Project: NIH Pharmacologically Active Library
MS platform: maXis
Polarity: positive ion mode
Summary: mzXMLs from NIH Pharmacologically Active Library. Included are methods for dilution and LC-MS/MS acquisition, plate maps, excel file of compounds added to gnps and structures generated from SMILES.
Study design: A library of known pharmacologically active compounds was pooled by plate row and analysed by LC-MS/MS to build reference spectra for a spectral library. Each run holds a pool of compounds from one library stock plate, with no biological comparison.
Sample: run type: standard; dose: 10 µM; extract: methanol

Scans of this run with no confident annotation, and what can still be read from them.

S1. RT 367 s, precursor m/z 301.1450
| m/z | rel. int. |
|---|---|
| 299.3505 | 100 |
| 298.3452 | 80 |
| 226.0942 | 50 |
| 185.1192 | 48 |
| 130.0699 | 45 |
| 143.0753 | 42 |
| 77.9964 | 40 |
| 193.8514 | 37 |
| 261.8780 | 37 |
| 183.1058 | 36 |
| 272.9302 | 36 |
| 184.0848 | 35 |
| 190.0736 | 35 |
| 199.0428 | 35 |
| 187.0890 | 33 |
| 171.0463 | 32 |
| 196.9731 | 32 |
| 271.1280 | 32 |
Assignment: Ion formula probably C16H22NaO4+. This ion alone may not settle the call. Much of the strong signal is not assigned to this ion.

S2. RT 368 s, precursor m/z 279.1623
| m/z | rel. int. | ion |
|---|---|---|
| 149.0236 | 100 | C8H5O3+ |
| 121.0281 | 27 | C7H5O2+ |
| 150.0262 | 12 |  |
| 122.0327 | 4 |  |
| 82.8670 | 3 |  |
| 75.9256 | 3 |  |
| 83.0864 | 3 |  |
| 149.0840 | 3 |  |
| 223.0639 | 3 |  |
| 108.9753 | 3 |  |
| 108.0817 | 3 |  |
| 127.0617 | 3 |  |
| 237.1495 | 3 |  |
| 213.8625 | 3 |  |
| 91.0497 | 3 |  |
| 104.1312 | 2 |  |
| 144.9311 | 2 |  |
| 167.0432 | 2 |  |
Assignment: C16H23O4+; most likely C16H22O4 as [M+H]+. No structure assigned. This scan alone may not settle the call.
Structure candidates for C16H22O4 [M+H]+, most likely first: 19% Dibutyl phthalate, CCCCOC(=O)c1ccccc1C(=O)OCCCC | 3% Diisobutyl phthalate, CC(C)COC(=O)c1ccccc1C(=O)OCC(C)C | 3% Butyl isobutyl phthalate, CCCCOC(=O)c1ccccc1C(=O)OCC(C)C | 75% something else

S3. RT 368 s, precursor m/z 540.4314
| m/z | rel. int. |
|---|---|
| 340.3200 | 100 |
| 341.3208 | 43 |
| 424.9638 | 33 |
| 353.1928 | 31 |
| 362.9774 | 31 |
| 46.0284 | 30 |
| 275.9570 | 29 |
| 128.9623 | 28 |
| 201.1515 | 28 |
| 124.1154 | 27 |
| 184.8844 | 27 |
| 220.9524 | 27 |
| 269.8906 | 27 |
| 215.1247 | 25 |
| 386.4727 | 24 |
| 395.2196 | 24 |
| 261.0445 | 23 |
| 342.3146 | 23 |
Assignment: Ion formula probably C31H58NO6+. This scan alone may not settle the call. Much of the strong signal is not assigned to this ion.

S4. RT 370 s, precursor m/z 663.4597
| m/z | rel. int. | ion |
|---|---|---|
| 495.2636 | 100 | C30H40O4P+ |
| 551.3245 | 98 | C34H48O4P+ |
| 439.2011 | 90 | C26H32O4P+ |
| 496.2704 | 81 |  |
| 383.1413 | 71 | C22H24O4P+ |
| 327.0799 | 39 |  |
| 398.1094 | 36 |  |
| 608.3969 | 34 |  |
| 440.2075 | 32 |  |
| 343.8004 | 30 |  |
| 552.3396 | 29 |  |
| 296.9396 | 25 |  |
| 659.4047 | 24 |  |
| 405.3417 | 23 |  |
| 349.9500 | 23 |  |
| 149.0987 | 22 |  |
| 431.0952 | 22 |  |
| 362.9282 | 21 |  |
Assignment: Ion formula probably C42H64O4P+.
Structure candidates for C42H63O4P [M+H]+, most likely first: 15% Tris(2,4-di-tert-butylphenyl)phosphate, CC(C)(C)c1ccc(OP(=O)(Oc2ccc(C(C)(C)C)cc2C(C)(C)C)Oc2ccc(C(C)(C)C)cc2C(C)(C)C)c(C(C)(C)C)c1 | 85% something else

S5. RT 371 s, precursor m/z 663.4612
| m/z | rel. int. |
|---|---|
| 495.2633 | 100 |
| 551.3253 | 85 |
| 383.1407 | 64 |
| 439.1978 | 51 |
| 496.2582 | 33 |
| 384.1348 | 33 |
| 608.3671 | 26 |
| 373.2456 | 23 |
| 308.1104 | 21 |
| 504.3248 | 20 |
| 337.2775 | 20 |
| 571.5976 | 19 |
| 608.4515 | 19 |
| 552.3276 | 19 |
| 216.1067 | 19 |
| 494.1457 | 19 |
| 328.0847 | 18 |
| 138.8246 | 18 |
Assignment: Ion formula C42H64O4P+; adduct and structure open. This scan alone may not settle the call.

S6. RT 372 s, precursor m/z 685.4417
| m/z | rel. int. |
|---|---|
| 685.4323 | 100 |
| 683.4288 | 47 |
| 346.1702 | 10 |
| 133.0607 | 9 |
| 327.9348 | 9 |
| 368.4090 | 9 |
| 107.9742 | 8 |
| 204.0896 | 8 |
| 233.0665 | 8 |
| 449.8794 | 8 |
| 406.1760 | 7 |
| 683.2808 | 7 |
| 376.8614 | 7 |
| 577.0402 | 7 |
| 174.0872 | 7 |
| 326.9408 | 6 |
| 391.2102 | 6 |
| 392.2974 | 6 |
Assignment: Ion formula probably C42H63NaO4P+. This ion alone may not settle the call.

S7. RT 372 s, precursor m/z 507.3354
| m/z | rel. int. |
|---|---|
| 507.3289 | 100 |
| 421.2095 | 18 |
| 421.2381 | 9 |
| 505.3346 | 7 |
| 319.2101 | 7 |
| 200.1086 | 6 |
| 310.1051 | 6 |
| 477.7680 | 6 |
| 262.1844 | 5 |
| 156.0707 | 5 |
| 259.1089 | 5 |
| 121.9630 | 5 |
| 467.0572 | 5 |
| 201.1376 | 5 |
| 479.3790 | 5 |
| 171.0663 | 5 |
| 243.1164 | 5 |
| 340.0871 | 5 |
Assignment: Ion formula probably C29H47O7+. This scan alone may not settle the call.

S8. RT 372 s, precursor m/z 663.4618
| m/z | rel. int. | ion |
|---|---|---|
| 495.2664 | 100 | C30H40O4P+ |
| 551.3279 | 64 | C34H48O4P+ |
| 440.2086 | 40 |  |
| 496.2739 | 36 |  |
| 307.1137 | 33 | C23H15O+ |
| 383.1400 | 33 | C22H24O4P+ |
| 439.1967 | 32 |  |
| 552.3309 | 29 |  |
| 291.2263 | 25 |  |
| 327.0663 | 23 |  |
| 588.9581 | 20 |  |
| 251.0511 | 18 |  |
| 143.9577 | 15 |  |
| 440.0010 | 15 |  |
| 133.0629 | 15 | C9H9O+ |
| 607.3672 | 15 |  |
| 283.1585 | 15 |  |
| 253.8913 | 14 |  |
Assignment: Ion formula probably C42H64O4P+. This scan alone may not settle the call.
Structure candidates for C42H63O4P [M+H]+, most likely first: 26% Tris(2,4-di-tert-butylphenyl)phosphate, CC(C)(C)c1ccc(OP(=O)(Oc2ccc(C(C)(C)C)cc2C(C)(C)C)Oc2ccc(C(C)(C)C)cc2C(C)(C)C)c(C(C)(C)C)c1 | 5% tris(2,6-ditert-butylphenyl) phosphate, CC(C)(C)c1cccc(C(C)(C)C)c1OP(=O)(Oc1c(C(C)(C)C)cccc1C(C)(C)C)Oc1c(C(C)(C)C)cccc1C(C)(C)C | 4% tris(2,5-ditert-butylphenyl) phosphate, CC(C)(C)c1ccc(C(C)(C)C)c(OP(=O)(Oc2cc(C(C)(C)C)ccc2C(C)(C)C)Oc2cc(C(C)(C)C)ccc2C(C)(C)C)c1 | 3% tris(2,3-ditert-butylphenyl) phosphate, CC(C)(C)c1cccc(OP(=O)(Oc2cccc(C(C)(C)C)c2C(C)(C)C)Oc2cccc(C(C)(C)C)c2C(C)(C)C)c1C(C)(C)C | 3% CC(C)(C)c1cc(OP(=O)(Oc2ccc(C(C)(C)C)cc2C(C)(C)C)Oc2ccc(C(C)(C)C)cc2C(C)(C)C)cc(C(C)(C)C)c1 | 59% something else

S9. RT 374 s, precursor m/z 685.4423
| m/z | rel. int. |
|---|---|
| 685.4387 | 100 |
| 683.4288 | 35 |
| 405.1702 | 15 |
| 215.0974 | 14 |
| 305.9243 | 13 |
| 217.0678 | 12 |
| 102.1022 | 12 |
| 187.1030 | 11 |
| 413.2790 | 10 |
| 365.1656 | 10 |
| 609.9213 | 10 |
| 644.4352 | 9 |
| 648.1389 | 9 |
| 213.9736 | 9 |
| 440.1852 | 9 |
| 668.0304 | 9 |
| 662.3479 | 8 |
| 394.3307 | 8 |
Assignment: Ion formula probably C42H63NaO4P+. This ion alone may not settle the call.

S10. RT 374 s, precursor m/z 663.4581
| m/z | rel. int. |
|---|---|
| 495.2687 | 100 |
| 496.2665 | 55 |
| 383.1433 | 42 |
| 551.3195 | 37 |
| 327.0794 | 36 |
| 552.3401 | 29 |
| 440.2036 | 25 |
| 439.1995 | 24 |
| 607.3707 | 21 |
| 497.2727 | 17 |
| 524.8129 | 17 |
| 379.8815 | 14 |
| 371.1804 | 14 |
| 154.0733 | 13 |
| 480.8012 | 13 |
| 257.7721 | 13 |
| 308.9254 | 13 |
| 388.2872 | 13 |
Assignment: Ion formula C42H64O4P+; adduct and structure open. This scan alone may not settle the call.

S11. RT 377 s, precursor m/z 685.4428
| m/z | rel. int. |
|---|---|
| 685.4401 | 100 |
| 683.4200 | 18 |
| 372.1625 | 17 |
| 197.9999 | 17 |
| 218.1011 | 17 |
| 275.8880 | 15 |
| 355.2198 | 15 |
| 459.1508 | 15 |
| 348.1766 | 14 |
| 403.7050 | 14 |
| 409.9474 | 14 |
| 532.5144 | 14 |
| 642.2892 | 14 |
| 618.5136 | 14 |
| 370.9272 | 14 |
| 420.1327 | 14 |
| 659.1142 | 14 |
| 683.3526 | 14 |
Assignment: Ion formula probably C42H63NaO4P+. This ion alone may not settle the call. Much of the strong signal is not assigned to this ion.

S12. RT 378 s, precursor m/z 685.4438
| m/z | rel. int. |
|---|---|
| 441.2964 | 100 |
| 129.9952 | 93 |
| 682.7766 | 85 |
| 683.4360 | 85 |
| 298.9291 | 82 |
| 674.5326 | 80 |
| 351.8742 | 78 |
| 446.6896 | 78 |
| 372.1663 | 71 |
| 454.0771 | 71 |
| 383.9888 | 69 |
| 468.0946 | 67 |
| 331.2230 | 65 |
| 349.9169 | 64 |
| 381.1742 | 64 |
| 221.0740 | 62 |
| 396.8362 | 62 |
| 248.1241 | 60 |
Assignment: Ion formula probably C42H63NaO4P+. This ion alone may not settle the call.

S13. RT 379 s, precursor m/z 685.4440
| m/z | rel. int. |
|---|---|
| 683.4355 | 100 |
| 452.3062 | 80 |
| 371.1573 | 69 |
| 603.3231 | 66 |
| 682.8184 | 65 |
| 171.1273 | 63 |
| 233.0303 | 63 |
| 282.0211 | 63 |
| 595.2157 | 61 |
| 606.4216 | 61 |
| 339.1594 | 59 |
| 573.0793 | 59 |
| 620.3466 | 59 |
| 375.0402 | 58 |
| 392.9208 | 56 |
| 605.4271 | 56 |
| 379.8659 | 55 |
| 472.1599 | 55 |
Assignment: Ion formula probably C42H63NaO4P+. This ion alone may not settle the call.

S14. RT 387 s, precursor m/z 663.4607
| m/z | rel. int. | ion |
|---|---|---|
| 495.2668 | 100 | C30H40O4P+ |
| 439.2063 | 64 | C26H32O4P+ |
| 551.3278 | 54 | C34H48O4P+ |
| 383.1409 | 53 | C22H24O4P+ |
| 384.1427 | 37 |  |
| 327.0741 | 35 | C18H16O4P+ |
| 552.3304 | 33 |  |
| 496.2648 | 31 |  |
| 440.2059 | 23 |  |
| 251.0572 | 17 |  |
| 441.2067 | 17 |  |
| 349.1640 | 16 |  |
| 607.3968 | 13 |  |
| 78.9627 | 11 |  |
| 248.8519 | 11 |  |
| 382.1033 | 10 |  |
| 326.1747 | 10 |  |
| 377.1667 | 10 |  |
Assignment: Likely Tris(2,4-di-tert-butylphenyl)phosphate, CC(C)(C)c1ccc(OP(=O)(Oc2ccc(C(C)(C)C)cc2C(C)(C)C)Oc2ccc(C(C)(C)C)cc2C(C)(C)C)c(C(C)(C)C)c1 (C42H63O4P, [M+H]+). Likely class: Organic phosphoric acids and derivatives.
Structure candidates for C42H63O4P [M+H]+, most likely first: 79% Tris(2,4-di-tert-butylphenyl)phosphate, CC(C)(C)c1ccc(OP(=O)(Oc2ccc(C(C)(C)C)cc2C(C)(C)C)Oc2ccc(C(C)(C)C)cc2C(C)(C)C)c(C(C)(C)C)c1 | 21% something else

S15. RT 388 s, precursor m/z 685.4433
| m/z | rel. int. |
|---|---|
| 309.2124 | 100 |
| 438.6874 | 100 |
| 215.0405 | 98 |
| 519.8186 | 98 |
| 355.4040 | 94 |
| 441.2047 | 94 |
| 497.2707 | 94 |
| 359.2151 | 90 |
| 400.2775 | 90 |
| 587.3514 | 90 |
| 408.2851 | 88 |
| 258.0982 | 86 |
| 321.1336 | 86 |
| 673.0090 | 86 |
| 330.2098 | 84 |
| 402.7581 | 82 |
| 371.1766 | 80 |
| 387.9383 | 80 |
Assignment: Ion formula probably C42H63NaO4P+. This ion alone may not settle the call.

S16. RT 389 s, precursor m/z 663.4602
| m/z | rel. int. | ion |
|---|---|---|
| 495.2630 | 100 | C30H40O4P+ |
| 663.4597 | 72 | C42H64O4P+ precursor |
| 439.2056 | 55 | C26H32O4P+ |
| 327.0786 | 47 |  |
| 383.1392 | 34 | C22H24O4P+ |
| 607.3936 | 31 | C38H56O4P+ (C4H8 lost) |
| 496.2701 | 29 |  |
| 551.3236 | 29 | C34H48O4P+ |
| 552.3314 | 20 |  |
| 440.2050 | 17 |  |
| 384.1382 | 12 |  |
| 307.1038 | 11 |  |
| 205.9451 | 11 |  |
| 363.1678 | 11 | C20H28O4P+ |
| 497.2629 | 11 |  |
| 608.3865 | 11 |  |
| 613.1058 | 10 |  |
| 147.1203 | 10 |  |
Assignment: Ion formula probably C42H64O4P+.
Structure candidates for C42H63O4P [M+H]+, most likely first: 34% Tris(2,4-di-tert-butylphenyl)phosphate, CC(C)(C)c1ccc(OP(=O)(Oc2ccc(C(C)(C)C)cc2C(C)(C)C)Oc2ccc(C(C)(C)C)cc2C(C)(C)C)c(C(C)(C)C)c1 | 4% tris(2,5-ditert-butylphenyl) phosphate, CC(C)(C)c1ccc(C(C)(C)C)c(OP(=O)(Oc2cc(C(C)(C)C)ccc2C(C)(C)C)Oc2cc(C(C)(C)C)ccc2C(C)(C)C)c1 | 3% CC(C)(C)c1cc(OP(=O)(Oc2ccc(C(C)(C)C)cc2C(C)(C)C)Oc2ccc(C(C)(C)C)cc2C(C)(C)C)cc(C(C)(C)C)c1 | 59% something else

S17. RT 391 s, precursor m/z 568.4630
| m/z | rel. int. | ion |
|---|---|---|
| 311.2941 | 100 | C20H39O2+ |
| 368.3531 | 96 | C23H46NO2+ |
| 102.0922 | 57 | C5H12NO+ |
| 369.3566 | 36 |  |
| 370.3619 | 23 |  |
| 123.1169 | 15 | C9H15+ |
| 312.2908 | 13 | C19H38NO2+ |
| 341.2260 | 12 |  |
| 284.3455 | 11 |  |
| 262.8423 | 11 |  |
| 302.1933 | 11 | C15H28NO5+ |
| 566.6223 | 11 |  |
| 121.1008 | 10 | C9H13+ |
| 194.0430 | 10 | C9H8NO4+ |
| 169.0973 | 10 |  |
| 302.1656 | 10 |  |
| 310.9435 | 10 |  |
| 329.3205 | 10 | C24H41+ |
Assignment: Ion formula probably C33H62NO6+. This scan alone may not settle the call.
Structure candidates for C33H61NO6 [M+H]+, most likely first: 14% CCCCCCCCCCCCCCCCCC(=O)OCCN1C(C)(C)CC(OC(=O)CCC(=O)O)CC1(C)C (in silico) | 86% something else

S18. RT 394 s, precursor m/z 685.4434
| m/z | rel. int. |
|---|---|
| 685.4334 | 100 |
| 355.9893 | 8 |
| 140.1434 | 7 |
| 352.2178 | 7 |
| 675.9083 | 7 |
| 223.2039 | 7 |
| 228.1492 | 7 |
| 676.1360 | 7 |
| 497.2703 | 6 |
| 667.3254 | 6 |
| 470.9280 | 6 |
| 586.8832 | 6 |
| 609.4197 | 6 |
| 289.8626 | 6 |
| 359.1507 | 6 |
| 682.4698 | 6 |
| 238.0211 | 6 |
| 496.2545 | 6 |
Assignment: Ion formula probably C42H63NaO4P+. This ion alone may not settle the call.

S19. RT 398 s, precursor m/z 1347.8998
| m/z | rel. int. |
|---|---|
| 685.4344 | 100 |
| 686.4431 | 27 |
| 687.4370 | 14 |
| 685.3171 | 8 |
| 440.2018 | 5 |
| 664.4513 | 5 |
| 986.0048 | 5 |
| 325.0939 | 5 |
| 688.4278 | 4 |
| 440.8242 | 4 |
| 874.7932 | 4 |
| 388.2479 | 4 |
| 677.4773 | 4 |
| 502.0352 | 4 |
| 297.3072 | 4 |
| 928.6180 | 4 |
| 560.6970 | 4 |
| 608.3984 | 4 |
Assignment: Ion formula probably C84H126NaO8P2+. This ion alone may not settle the call. Much of the strong signal is not assigned to this ion.

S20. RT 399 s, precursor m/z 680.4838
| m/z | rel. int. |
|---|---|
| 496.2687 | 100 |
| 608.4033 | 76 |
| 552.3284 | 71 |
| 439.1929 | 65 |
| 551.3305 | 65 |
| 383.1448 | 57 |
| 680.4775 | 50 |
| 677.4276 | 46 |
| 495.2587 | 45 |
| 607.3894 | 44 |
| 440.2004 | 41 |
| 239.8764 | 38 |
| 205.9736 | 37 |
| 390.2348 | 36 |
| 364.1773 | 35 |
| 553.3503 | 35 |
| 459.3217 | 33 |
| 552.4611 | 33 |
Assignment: Ion formula probably C42H67NO4P+. This ion alone may not settle the call.

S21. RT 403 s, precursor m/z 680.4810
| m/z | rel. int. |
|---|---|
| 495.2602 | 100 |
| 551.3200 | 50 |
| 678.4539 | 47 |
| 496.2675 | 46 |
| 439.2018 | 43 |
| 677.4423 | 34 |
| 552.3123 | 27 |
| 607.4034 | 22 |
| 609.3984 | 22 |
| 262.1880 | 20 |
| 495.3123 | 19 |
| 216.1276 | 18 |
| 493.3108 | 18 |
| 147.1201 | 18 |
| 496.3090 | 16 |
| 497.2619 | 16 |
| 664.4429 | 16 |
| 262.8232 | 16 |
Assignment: Ion formula probably C42H67NO4P+. This ion alone may not settle the call.

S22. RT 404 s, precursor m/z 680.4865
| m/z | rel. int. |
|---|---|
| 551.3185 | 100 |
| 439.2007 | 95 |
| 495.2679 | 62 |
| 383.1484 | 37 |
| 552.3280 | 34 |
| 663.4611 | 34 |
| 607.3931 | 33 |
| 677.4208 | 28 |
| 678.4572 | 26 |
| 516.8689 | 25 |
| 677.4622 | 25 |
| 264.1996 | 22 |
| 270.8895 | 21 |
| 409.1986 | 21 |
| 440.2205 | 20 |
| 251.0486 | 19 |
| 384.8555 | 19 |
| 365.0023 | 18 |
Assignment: Ion formula probably C42H67NO4P+. This ion alone may not settle the call.

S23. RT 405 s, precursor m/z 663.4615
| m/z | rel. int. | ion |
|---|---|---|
| 495.2648 | 100 | C30H40O4P+ |
| 383.1411 | 78 | C22H24O4P+ |
| 439.2023 | 70 | C26H32O4P+ |
| 551.3256 | 48 | C34H48O4P+ |
| 327.0786 | 41 |  |
| 496.2666 | 33 |  |
| 440.2068 | 27 |  |
| 552.3319 | 17 |  |
| 384.1454 | 16 |  |
| 607.3936 | 15 | C38H56O4P+ (C4H8 lost) |
| 328.0829 | 13 |  |
| 497.2739 | 8 |  |
| 251.0465 | 8 |  |
| 307.1047 | 7 |  |
| 441.1918 | 7 |  |
| 147.1167 | 6 | C11H15+ |
| 148.1179 | 5 |  |
| 363.1675 | 5 | C20H28O4P+ |
Assignment: Likely Tris(2,4-di-tert-butylphenyl)phosphate, CC(C)(C)c1ccc(OP(=O)(Oc2ccc(C(C)(C)C)cc2C(C)(C)C)Oc2ccc(C(C)(C)C)cc2C(C)(C)C)c(C(C)(C)C)c1 (C42H63O4P, [M+H]+).
Structure candidates for C42H63O4P [M+H]+, most likely first: 81% Tris(2,4-di-tert-butylphenyl)phosphate, CC(C)(C)c1ccc(OP(=O)(Oc2ccc(C(C)(C)C)cc2C(C)(C)C)Oc2ccc(C(C)(C)C)cc2C(C)(C)C)c(C(C)(C)C)c1 | 19% something else

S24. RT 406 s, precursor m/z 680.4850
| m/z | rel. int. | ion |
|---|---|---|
| 495.2675 | 100 | C30H40O4P+ |
| 551.3256 | 89 | C34H48O4P+ |
| 439.2009 | 87 | C26H32O4P+ |
| 608.3983 | 81 |  |
| 496.2623 | 47 | C29H39NO4P+ |
| 607.3928 | 43 | C38H56O4P+ (C4H11N lost) |
| 383.1303 | 36 |  |
| 678.4454 | 32 |  |
| 677.4638 | 27 |  |
| 498.0961 | 26 |  |
| 241.7697 | 24 |  |
| 327.0834 | 23 |  |
| 253.9611 | 22 |  |
| 394.4846 | 21 |  |
| 375.3060 | 20 | C28H39+ |
| 438.7496 | 20 |  |
| 519.2239 | 20 |  |
| 243.1302 | 20 |  |
Assignment: Ion formula probably C42H67NO4P+. This ion alone may not settle the call.

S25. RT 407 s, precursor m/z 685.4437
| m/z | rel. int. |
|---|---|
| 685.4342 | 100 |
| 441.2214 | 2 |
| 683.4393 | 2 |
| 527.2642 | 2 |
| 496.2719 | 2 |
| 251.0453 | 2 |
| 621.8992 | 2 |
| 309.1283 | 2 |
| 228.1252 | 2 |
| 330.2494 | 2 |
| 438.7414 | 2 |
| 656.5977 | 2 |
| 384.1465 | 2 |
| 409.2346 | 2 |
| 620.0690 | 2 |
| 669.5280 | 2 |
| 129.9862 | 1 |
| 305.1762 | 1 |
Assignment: Ion formula probably C42H63NaO4P+. This ion alone may not settle the call.
